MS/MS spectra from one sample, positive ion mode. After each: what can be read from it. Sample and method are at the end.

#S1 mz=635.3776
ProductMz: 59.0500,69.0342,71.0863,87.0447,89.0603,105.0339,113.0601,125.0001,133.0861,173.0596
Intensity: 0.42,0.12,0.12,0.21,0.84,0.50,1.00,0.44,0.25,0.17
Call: Low-mass fragments fit 113.0601 C6H9O2+, 89.0603 C4H9O2+, 87.0447 C4H7O2+, 71.0863 C5H11+, 69.0342 C4H5O+, 59.0500 C3H7O+. RT 1391 s.

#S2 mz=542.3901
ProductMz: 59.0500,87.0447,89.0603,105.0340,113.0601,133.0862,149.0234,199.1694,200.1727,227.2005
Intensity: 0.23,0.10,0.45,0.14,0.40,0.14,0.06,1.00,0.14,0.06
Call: Low-mass fragments fit 113.0601 C6H9O2+, 89.0603 C4H9O2+, 87.0447 C4H7O2+, 59.0500 C3H7O+. RT 1391 s.

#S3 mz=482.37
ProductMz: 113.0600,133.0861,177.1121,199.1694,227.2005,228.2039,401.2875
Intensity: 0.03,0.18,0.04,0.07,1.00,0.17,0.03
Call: Not annotated. RT 1394 s.

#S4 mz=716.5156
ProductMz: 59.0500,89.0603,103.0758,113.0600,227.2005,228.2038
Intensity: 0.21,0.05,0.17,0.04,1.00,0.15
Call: Low-mass fragments fit 103.0758 C5H11O2+, 59.0500 C3H7O+. RT 1391 s.

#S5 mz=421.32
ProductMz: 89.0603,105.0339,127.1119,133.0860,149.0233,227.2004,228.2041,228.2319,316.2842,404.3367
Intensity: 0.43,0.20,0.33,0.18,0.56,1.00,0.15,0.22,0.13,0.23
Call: Low-mass fragments fit 89.0603 C4H9O2+. RT 1395 s.

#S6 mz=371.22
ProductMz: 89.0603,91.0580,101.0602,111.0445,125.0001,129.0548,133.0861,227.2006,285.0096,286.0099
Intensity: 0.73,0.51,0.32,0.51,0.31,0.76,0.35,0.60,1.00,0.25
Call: Low-mass fragments fit 111.0445 C6H7O2+, 101.0602 C5H9O2+, 89.0603 C4H9O2+. RT 1392 s.

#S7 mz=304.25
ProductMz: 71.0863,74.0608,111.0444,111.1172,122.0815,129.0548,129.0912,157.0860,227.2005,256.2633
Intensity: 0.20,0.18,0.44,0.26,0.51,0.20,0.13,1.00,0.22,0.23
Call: Low-mass fragments fit 122.0815 C4H12NO3+, 111.1172 C8H15+, 74.0608 C3H8NO+, 71.0863 C5H11+. RT 1391 s.

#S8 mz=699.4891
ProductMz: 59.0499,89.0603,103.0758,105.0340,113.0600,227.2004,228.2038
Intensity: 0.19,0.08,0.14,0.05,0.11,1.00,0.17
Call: Low-mass fragments fit 113.0600 C6H9O2+, 103.0758 C5H11O2+, 89.0603 C4H9O2+, 59.0499 C3H7O+. RT 1390 s.

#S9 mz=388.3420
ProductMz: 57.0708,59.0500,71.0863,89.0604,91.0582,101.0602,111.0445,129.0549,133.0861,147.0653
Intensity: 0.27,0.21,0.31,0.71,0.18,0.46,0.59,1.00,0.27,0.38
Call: Low-mass fragments fit 129.0549 C6H9O3+, 111.0445 C6H7O2+, 101.0602 C5H9O2+, 89.0604 C4H9O2+, 71.0863 C5H11+, 59.0500 C3H7O+, 57.0708 C4H9+. RT 1392 s.

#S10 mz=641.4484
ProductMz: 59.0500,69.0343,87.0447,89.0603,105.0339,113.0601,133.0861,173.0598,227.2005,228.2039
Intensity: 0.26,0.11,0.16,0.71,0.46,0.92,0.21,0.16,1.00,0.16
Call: Low-mass fragments fit 113.0601 C6H9O2+, 89.0603 C4H9O2+, 87.0447 C4H7O2+, 69.0343 C4H5O+, 59.0500 C3H7O+. RT 1395 s.

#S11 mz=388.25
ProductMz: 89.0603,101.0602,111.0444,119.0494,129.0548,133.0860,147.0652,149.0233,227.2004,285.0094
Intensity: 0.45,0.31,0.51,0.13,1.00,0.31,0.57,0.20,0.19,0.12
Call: Low-mass fragments fit 111.0444 C6H7O2+, 101.0602 C5H9O2+, 89.0603 C4H9O2+. RT 1388 s.

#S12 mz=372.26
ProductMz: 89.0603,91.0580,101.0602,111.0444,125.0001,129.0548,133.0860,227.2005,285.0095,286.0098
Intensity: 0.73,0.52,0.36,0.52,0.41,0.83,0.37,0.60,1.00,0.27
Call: Low-mass fragments fit 111.0444 C6H7O2+, 101.0602 C5H9O2+, 89.0603 C4H9O2+. RT 1389 s.

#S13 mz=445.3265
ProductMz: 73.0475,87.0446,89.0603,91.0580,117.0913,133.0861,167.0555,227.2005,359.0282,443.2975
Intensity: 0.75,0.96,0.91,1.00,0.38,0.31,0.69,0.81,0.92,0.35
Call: Low-mass fragments fit 117.0913 C6H13O2+, 89.0603 C4H9O2+, 87.0446 C4H7O2+. RT 1395 s.

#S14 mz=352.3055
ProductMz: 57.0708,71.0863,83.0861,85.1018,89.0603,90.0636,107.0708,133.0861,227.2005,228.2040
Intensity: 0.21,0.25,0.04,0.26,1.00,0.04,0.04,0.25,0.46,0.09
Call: Low-mass fragments fit 89.0603 C4H9O2+, 85.1018 C6H13+, 71.0863 C5H11+, 57.0708 C4H9+. RT 1394 s.

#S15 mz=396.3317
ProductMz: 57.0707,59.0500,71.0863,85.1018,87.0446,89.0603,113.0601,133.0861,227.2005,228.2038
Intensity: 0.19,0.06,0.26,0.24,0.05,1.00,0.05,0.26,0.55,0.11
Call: Low-mass fragments fit 113.0601 C6H9O2+, 89.0603 C4H9O2+, 87.0446 C4H7O2+, 85.1018 C6H13+, 71.0863 C5H11+, 59.0500 C3H7O+, 57.0707 C4H9+. RT 1393 s.

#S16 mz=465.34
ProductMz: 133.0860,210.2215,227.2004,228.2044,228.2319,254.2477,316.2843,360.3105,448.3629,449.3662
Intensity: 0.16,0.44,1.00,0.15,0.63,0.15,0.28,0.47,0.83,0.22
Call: Not annotated. RT 1388 s.

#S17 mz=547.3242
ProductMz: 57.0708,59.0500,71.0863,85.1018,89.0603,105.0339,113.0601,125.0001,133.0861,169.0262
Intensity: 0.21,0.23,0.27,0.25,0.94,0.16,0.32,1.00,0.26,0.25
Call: Low-mass fragments fit 113.0601 C6H9O2+, 89.0603 C4H9O2+, 85.1018 C6H13+, 71.0863 C5H11+, 59.0500 C3H7O+, 57.0708 C4H9+. RT 1394 s.

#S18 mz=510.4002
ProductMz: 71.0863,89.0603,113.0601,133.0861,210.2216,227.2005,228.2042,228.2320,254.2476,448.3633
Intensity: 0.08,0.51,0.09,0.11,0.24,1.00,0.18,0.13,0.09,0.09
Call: Low-mass fragments fit 113.0601 C6H9O2+, 89.0603 C4H9O2+, 71.0863 C5H11+. RT 1389 s.

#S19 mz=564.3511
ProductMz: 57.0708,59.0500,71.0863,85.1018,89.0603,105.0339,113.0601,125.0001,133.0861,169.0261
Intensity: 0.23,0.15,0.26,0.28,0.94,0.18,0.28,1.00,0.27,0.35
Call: Low-mass fragments fit 113.0601 C6H9O2+, 89.0603 C4H9O2+, 85.1018 C6H13+, 71.0863 C5H11+, 59.0500 C3H7O+, 57.0708 C4H9+. RT 1389 s.

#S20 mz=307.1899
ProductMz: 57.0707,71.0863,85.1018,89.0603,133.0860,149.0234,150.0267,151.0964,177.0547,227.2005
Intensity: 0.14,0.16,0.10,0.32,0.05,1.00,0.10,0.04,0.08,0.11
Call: Low-mass fragments fit 89.0603 C4H9O2+, 85.1018 C6H13+, 71.0863 C5H11+, 57.0707 C4H9+. RT 1390 s.

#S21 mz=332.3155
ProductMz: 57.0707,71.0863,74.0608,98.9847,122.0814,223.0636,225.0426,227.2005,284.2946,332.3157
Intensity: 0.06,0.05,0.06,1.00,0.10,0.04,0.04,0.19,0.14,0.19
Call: Low-mass fragments fit 122.0814 C4H12NO3+, 74.0608 C3H8NO+, 71.0863 C5H11+, 57.0707 C4H9+. RT 1394 s.

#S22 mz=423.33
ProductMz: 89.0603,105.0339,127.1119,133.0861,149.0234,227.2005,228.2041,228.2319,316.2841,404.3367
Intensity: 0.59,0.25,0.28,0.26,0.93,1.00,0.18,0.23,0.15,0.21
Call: Low-mass fragments fit 89.0603 C4H9O2+. RT 1395 s.

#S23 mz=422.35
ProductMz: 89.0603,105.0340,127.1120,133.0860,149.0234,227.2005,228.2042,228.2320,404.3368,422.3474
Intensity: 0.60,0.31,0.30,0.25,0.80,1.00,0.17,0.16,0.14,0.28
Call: Low-mass fragments fit 127.1120 C8H15O+, 89.0603 C4H9O2+. RT 1393 s.

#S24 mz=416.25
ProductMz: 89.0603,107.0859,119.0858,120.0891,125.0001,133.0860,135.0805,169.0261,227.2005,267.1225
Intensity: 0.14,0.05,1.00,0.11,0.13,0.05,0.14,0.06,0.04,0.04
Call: Low-mass fragments fit 119.0858 C9H11+, 89.0603 C4H9O2+. RT 1392 s.

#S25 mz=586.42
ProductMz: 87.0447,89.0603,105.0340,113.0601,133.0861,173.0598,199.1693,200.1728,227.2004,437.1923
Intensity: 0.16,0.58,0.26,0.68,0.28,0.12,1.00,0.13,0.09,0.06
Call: Low-mass fragments fit 113.0601 C6H9O2+, 89.0603 C4H9O2+, 87.0447 C4H7O2+. RT 1392 s.

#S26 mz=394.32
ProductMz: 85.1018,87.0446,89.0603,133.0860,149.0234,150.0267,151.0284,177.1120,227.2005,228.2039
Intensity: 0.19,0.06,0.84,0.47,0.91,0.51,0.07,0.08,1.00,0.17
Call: Low-mass fragments fit 89.0603 C4H9O2+, 87.0446 C4H7O2+, 85.1018 C6H13+. RT 1394 s.

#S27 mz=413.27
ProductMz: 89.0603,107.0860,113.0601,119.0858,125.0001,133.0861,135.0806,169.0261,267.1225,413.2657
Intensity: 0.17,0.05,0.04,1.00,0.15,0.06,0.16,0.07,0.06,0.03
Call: Low-mass fragments fit 119.0858 C9H11+, 107.0860 C8H11+, 89.0603 C4H9O2+. RT 1394 s.

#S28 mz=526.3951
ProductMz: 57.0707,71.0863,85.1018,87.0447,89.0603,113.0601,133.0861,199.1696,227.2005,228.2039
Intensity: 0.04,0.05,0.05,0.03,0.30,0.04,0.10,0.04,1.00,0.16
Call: Low-mass fragments fit 89.0603 C4H9O2+, 71.0863 C5H11+. RT 1394 s.

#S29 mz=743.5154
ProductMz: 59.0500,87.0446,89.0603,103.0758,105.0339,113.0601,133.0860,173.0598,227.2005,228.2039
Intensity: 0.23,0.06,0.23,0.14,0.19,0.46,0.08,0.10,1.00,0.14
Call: Low-mass fragments fit 113.0601 C6H9O2+, 103.0758 C5H11O2+, 89.0603 C4H9O2+, 87.0446 C4H7O2+, 59.0500 C3H7O+. RT 1388 s.

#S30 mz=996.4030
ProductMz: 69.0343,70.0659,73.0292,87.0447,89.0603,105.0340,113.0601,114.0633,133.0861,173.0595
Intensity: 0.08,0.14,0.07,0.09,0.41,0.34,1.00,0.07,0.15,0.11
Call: Low-mass fragments fit 113.0601 C6H9O2+, 89.0603 C4H9O2+, 87.0447 C4H7O2+, 73.0292 C3H5O2+, 70.0659 C4H8N+, 69.0343 C4H5O+. RT 1387 s.

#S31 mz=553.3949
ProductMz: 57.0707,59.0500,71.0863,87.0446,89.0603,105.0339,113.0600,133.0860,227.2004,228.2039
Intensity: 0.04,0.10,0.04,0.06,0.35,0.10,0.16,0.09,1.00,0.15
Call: Low-mass fragments fit 113.0600 C6H9O2+, 89.0603 C4H9O2+, 87.0446 C4H7O2+, 59.0500 C3H7O+. RT 1388 s.

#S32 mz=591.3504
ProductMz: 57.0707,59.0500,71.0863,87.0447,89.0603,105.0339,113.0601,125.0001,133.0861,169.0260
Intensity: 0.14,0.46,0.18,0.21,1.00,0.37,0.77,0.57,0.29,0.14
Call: Low-mass fragments fit 113.0601 C6H9O2+, 89.0603 C4H9O2+, 87.0447 C4H7O2+, 71.0863 C5H11+, 59.0500 C3H7O+, 57.0707 C4H9+. RT 1390 s.

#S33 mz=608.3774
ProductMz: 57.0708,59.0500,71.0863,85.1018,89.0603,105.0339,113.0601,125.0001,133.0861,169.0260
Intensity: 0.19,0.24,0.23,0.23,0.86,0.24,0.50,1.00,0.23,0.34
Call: Low-mass fragments fit 113.0601 C6H9O2+, 89.0603 C4H9O2+, 85.1018 C6H13+, 71.0863 C5H11+, 59.0500 C3H7O+, 57.0708 C4H9+. RT 1394 s.

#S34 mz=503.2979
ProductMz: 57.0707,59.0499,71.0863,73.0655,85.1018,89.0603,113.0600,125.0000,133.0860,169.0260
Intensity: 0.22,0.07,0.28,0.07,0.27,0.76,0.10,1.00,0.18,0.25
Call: Low-mass fragments fit 113.0600 C6H9O2+, 89.0603 C4H9O2+, 85.1018 C6H13+, 73.0655 C4H9O+, 71.0863 C5H11+, 59.0499 C3H7O+, 57.0707 C4H9+. RT 1393 s.

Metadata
Sample origin: Theonella swinhoei
Acquired on: Q Exactive
Preparation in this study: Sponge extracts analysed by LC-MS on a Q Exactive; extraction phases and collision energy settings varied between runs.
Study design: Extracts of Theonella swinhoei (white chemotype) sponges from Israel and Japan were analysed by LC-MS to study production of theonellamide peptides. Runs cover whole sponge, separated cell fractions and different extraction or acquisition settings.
Dataset: Theonella swinhoei (white chemotype)
